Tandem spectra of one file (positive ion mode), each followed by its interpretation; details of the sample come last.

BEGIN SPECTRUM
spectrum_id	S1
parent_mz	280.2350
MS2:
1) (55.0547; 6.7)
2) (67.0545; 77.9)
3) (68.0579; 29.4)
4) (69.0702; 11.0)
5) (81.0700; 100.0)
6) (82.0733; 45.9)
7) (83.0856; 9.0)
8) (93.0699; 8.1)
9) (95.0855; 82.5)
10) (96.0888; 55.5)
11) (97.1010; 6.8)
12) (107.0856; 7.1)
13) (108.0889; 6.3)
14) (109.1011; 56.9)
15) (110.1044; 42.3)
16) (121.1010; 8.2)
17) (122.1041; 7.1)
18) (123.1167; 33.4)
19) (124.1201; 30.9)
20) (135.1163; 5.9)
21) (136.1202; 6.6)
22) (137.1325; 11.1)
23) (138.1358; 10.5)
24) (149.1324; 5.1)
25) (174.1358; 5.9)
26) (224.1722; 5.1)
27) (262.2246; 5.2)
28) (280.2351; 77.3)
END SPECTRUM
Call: The ion is C18H31O2+. The selected precursor is its M+1 isotope peak. Elutes at 451 s.

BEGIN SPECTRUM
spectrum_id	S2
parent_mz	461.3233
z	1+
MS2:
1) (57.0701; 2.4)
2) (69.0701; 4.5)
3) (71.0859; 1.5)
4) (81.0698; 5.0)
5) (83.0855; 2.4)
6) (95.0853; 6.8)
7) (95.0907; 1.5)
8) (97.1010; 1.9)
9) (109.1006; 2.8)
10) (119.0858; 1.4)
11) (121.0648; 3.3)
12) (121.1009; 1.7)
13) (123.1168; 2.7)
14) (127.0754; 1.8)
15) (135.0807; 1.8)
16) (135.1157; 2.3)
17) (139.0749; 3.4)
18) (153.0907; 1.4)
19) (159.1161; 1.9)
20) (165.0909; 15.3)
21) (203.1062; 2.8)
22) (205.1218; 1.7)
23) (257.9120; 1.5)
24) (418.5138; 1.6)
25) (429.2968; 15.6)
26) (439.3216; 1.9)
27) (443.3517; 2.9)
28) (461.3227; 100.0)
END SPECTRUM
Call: Neutral losses: CH4O to 429.2968. Low-mass fragments fit 165.0909 C10H13O2+, 135.0807 C9H11O+, 127.0754 C7H11O2+, 121.0648 C8H9O+, 119.0858 C9H11+, 109.1006 C8H13+, 97.1010 C7H13+, 95.0853 C7H11+, 83.0855 C6H11+, 81.0698 C6H9+, 71.0859 C5H11+, 69.0701 C5H9+, 57.0701 C4H9+. Tentative formulas, best first: C26H46NaO5+, score 0.10. Elutes at 451 s.

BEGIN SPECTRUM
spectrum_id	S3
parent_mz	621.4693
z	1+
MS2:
1) (54.0336; 3.2)
2) (68.9959; 3.3)
3) (91.8646; 4.2)
4) (122.9533; 3.6)
5) (307.2230; 20.6)
6) (319.2231; 27.0) [C18H32NaO3+]
7) (337.2344; 52.1) [C18H34NaO4+]
8) (621.4705; 100.0) [precursor]
END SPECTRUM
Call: Tentative composition C35H66NaO7+. Elutes at 451 s.

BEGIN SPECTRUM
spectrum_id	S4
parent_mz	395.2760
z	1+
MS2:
1) (57.0703; 8.8) [C4H9+]
2) (69.0702; 11.0) [C5H9+]
3) (71.0857; 6.8) [C5H11+]
4) (81.0699; 18.5) [C6H9+]
5) (83.0855; 7.8) [C6H11+]
6) (93.0697; 7.4) [C7H9+]
7) (95.0854; 22.8) [C7H11+]
8) (105.0699; 9.9) [C8H9+]
9) (107.0855; 12.2) [C8H11+]
10) (109.1008; 14.6) [C8H13+]
11) (113.0210; 8.5) [C3H6NaO3+]
12) (115.0366; 27.7) [C3H8NaO3+]
13) (119.0853; 6.5) [C9H11+]
14) (121.1010; 10.7)
15) (123.1167; 8.7)
16) (131.0853; 7.3) [C10H11+]
17) (133.1012; 14.4)
18) (143.0313; 100.0) [C4H8NaO4+]
19) (145.1010; 20.4) [C11H13+]
20) (147.1166; 17.2)
21) (159.1168; 22.0) [C12H15+]
22) (161.1322; 7.8) [C12H17+]
23) (169.0469; 16.5) [C6H10NaO4+]
24) (173.1323; 9.6) [C13H17+]
25) (183.0627; 11.1) [C7H12NaO4+]
26) (361.2710; 11.0)
27) (377.2666; 42.9) [C21H38NaO4+ loss of H2O]
28) (395.2772; 44.2) [precursor]
END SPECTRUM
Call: Tentative composition C21H40NaO5+. This ion alone may not settle the call. Elutes at 453 s.

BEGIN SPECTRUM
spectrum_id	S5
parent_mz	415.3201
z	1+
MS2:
1) (69.0701; 9.6) [C5H9+]
2) (81.0699; 17.2) [C6H9+]
3) (83.0490; 7.1) [C5H7O+]
4) (83.0855; 6.3) [C6H11+]
5) (93.0698; 7.7) [C7H9+]
6) (95.0853; 21.5) [C7H11+]
7) (97.0648; 99.6) [C6H9O+]
8) (107.0855; 7.7) [C8H11+]
9) (109.0648; 100.0) [C7H9O+]
10) (109.1012; 14.0) [C8H13+]
11) (119.0854; 43.1) [C9H11+]
12) (121.1009; 12.4)
13) (123.0805; 7.4) [C8H11O+]
14) (131.0491; 30.0) [C9H7O+]
15) (133.1011; 6.3)
16) (135.1167; 8.1)
17) (145.1010; 7.9) [C11H13+]
18) (147.1164; 7.7)
19) (153.0547; 6.6) [C8H9O3+]
20) (159.1164; 10.0) [C12H15+]
21) (175.1477; 8.5) [C13H19+]
22) (189.1631; 6.3) [C14H21+]
23) (253.1949; 14.3) [C19H25+ loss of C8H18O3]
24) (271.2055; 53.9) [C19H27O+ loss of C8H16O2]
25) (351.3054; 14.0) [C26H39+ loss of CH2O2 + H2O]
26) (369.3147; 37.7) [C26H41O+ loss of CH2O2]
27) (397.3094; 8.7) [C27H41O2+ loss of H2O]
28) (415.3214; 81.3) [precursor]
END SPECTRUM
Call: [M+H]+ of C27H42O3; a weak lead is Delta4-dafachronate, CC(CCCC(C)C1CCC2C3CCC4=CC(=O)CCC4(C)C3CCC12C)C(=O)O or something close to it. Elutes at 453 s.
Chance of each structure for C27H42O3 [M+H]+: Delta4-dafachronate, CC(CCCC(C)C1CCC2C3CCC4=CC(=O)CCC4(C)C3CCC12C)C(=O)O (35%) | CC(C)CCCC(C(=O)O)C1CCC2C3CCC4=CC(=O)CCC4(C)C3CCC12C (in silico) (5%) | something else (60%)

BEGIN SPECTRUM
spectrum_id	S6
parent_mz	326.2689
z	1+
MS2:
1) (55.0547; 8.8) [C4H7+]
2) (57.0703; 3.4)
3) (62.0604; 100.0) [C2H8NO+]
4) (67.0545; 8.9) [C5H7+]
5) (69.0701; 10.6) [C5H9+]
6) (79.0542; 2.4)
7) (81.0700; 11.3) [C6H9+]
8) (83.0856; 10.3) [C6H11+]
9) (93.0698; 4.5) [C7H9+]
10) (95.0854; 9.9) [C7H11+]
11) (97.1010; 7.6) [C7H13+]
12) (107.0853; 3.5)
13) (109.1010; 7.4) [C8H13+]
14) (111.0804; 2.1)
15) (121.1007; 3.0)
16) (125.0960; 4.2) [C8H13O+]
17) (135.1166; 2.7)
18) (152.1434; 2.4)
19) (186.2212; 2.5)
20) (308.2585; 50.7) [C19H34NO2+ loss of H2O]
21) (308.2934; 4.8)
22) (309.2790; 6.3)
END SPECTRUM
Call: A weak lead: NAE 17:2;O, C19H35NO3, [M+H]+. Elutes at 454 s.

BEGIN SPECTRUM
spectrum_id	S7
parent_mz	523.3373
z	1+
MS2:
1) (57.0339; 3.8)
2) (57.0703; 2.0)
3) (67.0545; 5.0) [C5H7+]
4) (69.0702; 4.2) [C5H9+]
5) (81.0700; 9.7) [C6H9+]
6) (83.0856; 5.0) [C6H11+]
7) (95.0855; 10.0) [C7H11+]
8) (97.1011; 4.8) [C7H13+]
9) (98.9841; 53.8) [H4O4P+]
10) (109.1011; 5.5) [C8H13+]
11) (121.1010; 2.1)
12) (123.1168; 2.8)
13) (155.0103; 100.0) [C3H8O5P+]
14) (173.0208; 21.0) [C3H10O6P+]
15) (229.0471; 11.1) [C6H14O7P+]
END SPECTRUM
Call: Tentative composition C26H52O8P+. Elutes at 454 s.

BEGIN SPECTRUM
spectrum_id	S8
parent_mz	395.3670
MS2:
1) (57.0703; 16.3) [C4H9+]
2) (69.0702; 20.4) [C5H9+]
3) (71.0858; 15.2) [C5H11+]
4) (81.0700; 38.6) [C6H9+]
5) (83.0856; 14.1) [C6H11+]
6) (85.1011; 12.1) [C6H13+]
7) (93.0699; 14.1) [C7H9+]
8) (95.0855; 29.5) [C7H11+]
9) (97.1009; 12.3) [C7H13+]
10) (105.0696; 16.5) [C8H9+]
11) (107.0853; 16.4) [C8H11+]
12) (109.1012; 19.5) [C8H13+]
13) (111.1167; 10.2) [C8H15+]
14) (119.0853; 11.7) [C9H11+]
15) (121.1008; 10.0)
16) (123.1168; 13.0)
17) (131.0852; 10.0) [C10H11+]
18) (133.1011; 28.3)
19) (135.1170; 9.1)
20) (143.0314; 21.7)
21) (145.1009; 45.1) [C11H13+]
22) (147.1167; 31.8)
23) (157.1014; 9.9) [C12H13+]
24) (159.1167; 43.1) [C12H15+]
25) (161.1322; 11.9) [C12H17+]
26) (173.1324; 15.2) [C13H17+]
27) (199.1482; 9.1) [C15H19+ loss of C14H28]
28) (395.3675; 100.0) [precursor]
END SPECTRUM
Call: Likely formula C29H50O2 ([M+H-2H2O]+, ion C29H47+). Class: Steroids and steroid derivatives. Elutes at 455 s.

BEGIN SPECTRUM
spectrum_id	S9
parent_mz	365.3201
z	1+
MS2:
1) (81.0700; 20.6) [C6H9+]
2) (93.0699; 7.5) [C7H9+]
3) (95.0855; 29.8) [C7H11+]
4) (107.0854; 19.0) [C8H11+]
5) (109.1011; 17.1) [C8H13+]
6) (119.0854; 14.8) [C9H11+]
7) (121.1012; 14.3)
8) (123.1166; 11.8)
9) (133.1008; 7.9)
10) (135.1167; 13.3)
11) (145.1010; 39.4) [C11H13+]
12) (147.1166; 11.0)
13) (149.1324; 11.3)
14) (159.1167; 92.8) [C12H15+]
15) (161.1324; 12.9) [C12H17+]
16) (163.1478; 12.3) [C12H19+]
17) (173.1325; 11.9) [C13H17+ loss of C14H24]
18) (175.1482; 14.4) [C13H19+ loss of C14H22]
19) (187.1480; 46.2) [C14H19+ loss of C13H22]
20) (189.1637; 10.8) [C14H21+ loss of C13H20]
21) (201.1636; 16.4) [C15H21+ loss of C12H20]
22) (213.1635; 22.0) [C16H21+ loss of C11H20]
23) (215.1795; 10.9) [C16H23+ loss of C11H18]
24) (227.1794; 32.7) [C17H23+ loss of C10H18]
25) (241.1947; 8.2) [C18H25+ loss of C9H16]
26) (255.2107; 9.0) [C19H27+ loss of C8H14]
27) (263.2002; 46.3)
28) (365.3193; 100.0) [precursor]
END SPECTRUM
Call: Likely formula C27H44O2 ([M+H-2H2O]+, ion C27H41+). This scan alone may not settle the call. Elutes at 457 s.

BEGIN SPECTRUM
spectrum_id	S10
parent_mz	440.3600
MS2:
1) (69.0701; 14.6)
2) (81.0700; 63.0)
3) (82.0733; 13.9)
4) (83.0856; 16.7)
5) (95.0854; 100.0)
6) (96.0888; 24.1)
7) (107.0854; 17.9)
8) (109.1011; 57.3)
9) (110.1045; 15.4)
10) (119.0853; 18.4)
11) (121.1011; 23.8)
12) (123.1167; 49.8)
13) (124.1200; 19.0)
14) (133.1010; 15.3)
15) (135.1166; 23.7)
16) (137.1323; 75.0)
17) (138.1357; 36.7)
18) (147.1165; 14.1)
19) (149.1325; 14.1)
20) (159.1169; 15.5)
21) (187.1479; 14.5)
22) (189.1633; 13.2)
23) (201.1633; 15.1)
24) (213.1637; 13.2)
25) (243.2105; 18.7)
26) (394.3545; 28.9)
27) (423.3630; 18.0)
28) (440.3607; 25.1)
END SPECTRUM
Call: The ion is C30H47O2+. The selected precursor is its M+1 isotope peak. Elutes at 458 s.

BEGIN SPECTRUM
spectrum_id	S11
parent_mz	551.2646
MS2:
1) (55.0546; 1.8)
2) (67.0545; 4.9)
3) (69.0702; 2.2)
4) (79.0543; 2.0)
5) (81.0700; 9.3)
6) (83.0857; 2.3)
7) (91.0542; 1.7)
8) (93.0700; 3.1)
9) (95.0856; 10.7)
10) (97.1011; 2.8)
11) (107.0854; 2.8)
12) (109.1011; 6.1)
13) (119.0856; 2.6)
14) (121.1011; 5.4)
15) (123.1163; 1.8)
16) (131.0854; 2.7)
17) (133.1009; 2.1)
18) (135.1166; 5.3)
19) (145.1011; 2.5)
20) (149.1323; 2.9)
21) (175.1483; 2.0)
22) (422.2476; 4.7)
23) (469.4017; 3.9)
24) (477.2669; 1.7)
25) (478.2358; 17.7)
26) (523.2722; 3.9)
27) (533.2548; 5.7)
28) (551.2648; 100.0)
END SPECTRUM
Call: Neutral losses: H2O to 533.2548. Tentative formulas, best first: C32H39O8+, score 0.54; C33H35N4O4+, score 0.23; C20H43N2O15+, score 0.18. Under C32H39O8+: assigned ions: 533.2548 C32H37O7+, 175.1483 C13H19+, 145.1011 C11H13+, 131.0854 C10H11+, 119.0856 C9H11+, 109.1011 C8H13+, 107.0854 C8H11+, 97.1011 C7H13+, 95.0856 C7H11+, 93.0700 C7H9+, 91.0542 C7H7+, 83.0857 C6H11+, 81.0700 C6H9+, 79.0543 C6H7+, 69.0702 C5H9+, 67.0545 C5H7+, 55.0546 C4H7+. Elutes at 459 s.

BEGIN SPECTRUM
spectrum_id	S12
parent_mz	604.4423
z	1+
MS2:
1) (69.0702; 7.2) [C5H9+]
2) (71.0495; 3.7)
3) (79.0544; 3.2)
4) (81.0338; 3.1)
5) (81.0700; 5.6) [C6H9+]
6) (83.0855; 3.3)
7) (84.0445; 29.9) [C4H6NO+]
8) (93.0698; 4.3) [C7H9+]
9) (95.0859; 4.0)
10) (96.0443; 19.7) [C5H6NO+]
11) (98.0601; 5.5) [C5H8NO+]
12) (99.0443; 4.1) [C5H7O2+]
13) (107.0856; 3.3)
14) (108.0441; 4.4) [C6H6NO+]
15) (109.0285; 5.4) [C6H5O2+]
16) (109.1015; 3.4)
17) (126.0548; 42.7) [C6H8NO2+]
18) (135.1163; 6.5)
19) (144.0654; 100.0) [C6H10NO3+]
20) (153.1271; 3.7)
21) (186.0759; 7.4) [C8H12NO4+]
22) (236.1643; 13.3) [C14H22NO2+]
23) (248.1645; 6.8) [C15H22NO2+]
24) (254.1739; 13.2) [C14H24NO3+]
25) (266.1751; 33.7) [C15H24NO3+]
26) (296.1848; 10.6) [C16H26NO4+]
27) (314.1964; 25.0) [C16H28NO5+]
28) (332.2068; 5.1) [C16H30NO6+]
END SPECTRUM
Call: Tentative composition C32H62NO9+. Elutes at 459 s.

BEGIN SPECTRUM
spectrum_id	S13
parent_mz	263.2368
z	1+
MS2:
1) (57.0703; 15.4) [C4H9+]
2) (67.0545; 30.1) [C5H7+ loss of C13H24O]
3) (69.0701; 10.9) [C5H9+ loss of C13H22O]
4) (71.0858; 9.1) [C5H11+ loss of C13H20O]
5) (79.0543; 7.2) [C6H7+ loss of C12H24O]
6) (81.0700; 50.6) [C6H9+ loss of C12H22O]
7) (83.0856; 10.8) [C6H11+ loss of C12H20O]
8) (91.0541; 9.8) [C7H7+ loss of C11H24O]
9) (93.0698; 15.9) [C7H9+ loss of C11H22O]
10) (95.0854; 49.2) [C7H11+ loss of C11H20O]
11) (105.0697; 10.7) [C8H9+ loss of C10H22O]
12) (107.0854; 13.7) [C8H11+ loss of C10H20O]
13) (109.1011; 33.7) [C8H13+ loss of C10H18O]
14) (119.0854; 17.1) [C9H11+ loss of C9H20O]
15) (121.1010; 20.7)
16) (123.1166; 16.3)
17) (133.1010; 23.7)
18) (135.1167; 15.5)
19) (137.1323; 7.7) [C10H17+ loss of C8H14O]
20) (147.1166; 18.2)
21) (149.1324; 14.5)
22) (161.1323; 18.7) [C12H17+ loss of C6H14O]
23) (163.1479; 11.8) [C12H19+ loss of C6H12O]
24) (165.1636; 6.9) [C12H21+ loss of C6H10O]
25) (175.1479; 13.1) [C13H19+ loss of C5H12O]
26) (189.1636; 7.0) [C14H21+ loss of C4H10O]
27) (245.2262; 57.6) [C18H29+ loss of H2O]
28) (263.2367; 100.0) [precursor]
END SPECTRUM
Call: The ion is C18H31O+. Elutes at 461 s.

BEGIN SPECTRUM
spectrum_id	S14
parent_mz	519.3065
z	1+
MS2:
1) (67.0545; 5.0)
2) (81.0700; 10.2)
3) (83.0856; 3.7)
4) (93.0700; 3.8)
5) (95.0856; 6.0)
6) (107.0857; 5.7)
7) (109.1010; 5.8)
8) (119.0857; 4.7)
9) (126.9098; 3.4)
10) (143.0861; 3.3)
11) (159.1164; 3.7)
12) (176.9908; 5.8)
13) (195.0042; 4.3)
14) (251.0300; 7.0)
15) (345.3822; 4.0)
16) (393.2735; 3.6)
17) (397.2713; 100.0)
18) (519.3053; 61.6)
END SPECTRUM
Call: Low-mass fragments fit 109.1010 C8H13+, 107.0857 C8H11+, 95.0856 C7H11+, 81.0700 C6H9+. Elutes at 463 s.

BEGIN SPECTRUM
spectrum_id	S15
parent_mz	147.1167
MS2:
1) (55.0547; 5.0) [C4H7+ loss of C7H8]
2) (64.9276; 14.3)
3) (69.0701; 1.6)
4) (91.0542; 16.8) [C7H7+ loss of C4H8]
5) (105.0698; 77.2) [C8H9+ loss of C3H6]
6) (105.9537; 6.8)
7) (119.0490; 18.7)
8) (119.0854; 46.9) [C9H11+ loss of C2H4]
9) (123.9643; 74.4)
10) (124.0146; 2.4)
11) (145.1010; 3.1)
12) (147.1167; 100.0)
END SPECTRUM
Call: Tentative composition C11H15+. Elutes at 465 s.

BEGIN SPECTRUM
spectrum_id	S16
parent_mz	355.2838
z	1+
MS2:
1) (55.0547; 25.0) [C4H7+]
2) (57.0704; 20.8) [C4H9+]
3) (67.0545; 62.1) [C5H7+]
4) (69.0702; 43.4) [C5H9+]
5) (79.0544; 13.9) [C6H7+]
6) (81.0700; 86.3) [C6H9+]
7) (83.0856; 50.9) [C6H11+]
8) (90.0549; 77.7)
9) (91.0539; 12.2) [C7H7+]
10) (93.0697; 26.7) [C7H9+]
11) (95.0855; 100.0) [C7H11+]
12) (97.1011; 25.2) [C7H13+]
13) (105.0699; 12.5) [C8H9+]
14) (107.0855; 18.9) [C8H11+]
15) (109.1011; 57.8) [C8H13+]
16) (119.0853; 18.3) [C9H11+]
17) (121.1014; 29.5)
18) (123.1161; 27.0)
19) (133.1012; 21.0)
20) (135.1166; 30.0)
21) (137.1328; 12.5) [C10H17+]
22) (147.1170; 18.9)
23) (149.1324; 20.1)
24) (161.1325; 16.0) [C12H17+ loss of C9H22O4]
25) (163.1481; 19.3) [C12H19+ loss of C9H20O4]
26) (245.2258; 16.3) [C18H29+ loss of C3H10O4]
27) (263.2366; 77.2) [C18H31O+ loss of C3H8O3]
28) (337.2743; 18.4) [C21H37O3+ loss of H2O]
END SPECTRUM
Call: Likely formula C21H38O4 ([M+H]+, ion C21H39O4+). Elutes at 467 s.

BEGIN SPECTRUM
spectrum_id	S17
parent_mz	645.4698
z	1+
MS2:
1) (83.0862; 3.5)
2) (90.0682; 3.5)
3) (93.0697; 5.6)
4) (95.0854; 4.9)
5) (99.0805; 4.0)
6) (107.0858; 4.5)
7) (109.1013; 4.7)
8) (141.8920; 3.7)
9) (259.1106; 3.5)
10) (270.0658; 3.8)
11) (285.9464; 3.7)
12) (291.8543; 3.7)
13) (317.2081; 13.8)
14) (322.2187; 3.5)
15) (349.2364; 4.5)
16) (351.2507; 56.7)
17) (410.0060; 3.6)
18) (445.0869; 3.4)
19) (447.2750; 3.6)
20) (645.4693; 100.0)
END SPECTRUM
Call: Low-mass fragments fit 109.1013 C8H13+, 107.0858 C8H11+, 99.0805 C6H11O+, 95.0854 C7H11+, 93.0697 C7H9+. Elutes at 467 s.

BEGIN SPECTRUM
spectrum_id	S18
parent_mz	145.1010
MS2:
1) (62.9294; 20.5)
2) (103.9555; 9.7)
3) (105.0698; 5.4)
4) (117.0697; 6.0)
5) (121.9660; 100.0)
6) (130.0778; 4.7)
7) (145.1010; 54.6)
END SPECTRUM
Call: The ion is C11H13+. This scan alone may not settle the call. Some main peaks are unassigned, so the spectrum may be mixed. Elutes at 469 s.

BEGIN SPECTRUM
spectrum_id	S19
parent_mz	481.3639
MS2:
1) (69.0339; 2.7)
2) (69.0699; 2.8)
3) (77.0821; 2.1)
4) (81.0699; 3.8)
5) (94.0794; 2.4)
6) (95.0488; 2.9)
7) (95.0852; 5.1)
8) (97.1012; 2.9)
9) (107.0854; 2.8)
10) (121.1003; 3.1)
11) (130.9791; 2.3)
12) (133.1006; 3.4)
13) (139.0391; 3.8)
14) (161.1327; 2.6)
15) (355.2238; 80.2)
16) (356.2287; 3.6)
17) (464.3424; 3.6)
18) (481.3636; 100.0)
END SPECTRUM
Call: Low-mass fragments fit 95.0852 C7H11+. Tentative formulas, best first: C25H54O6P+, score 0.33; C30H50NaO3+, score 0.15. Elutes at 469 s.

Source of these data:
Source given for the study: environmental samples
Instrument: Q Exactive
Sample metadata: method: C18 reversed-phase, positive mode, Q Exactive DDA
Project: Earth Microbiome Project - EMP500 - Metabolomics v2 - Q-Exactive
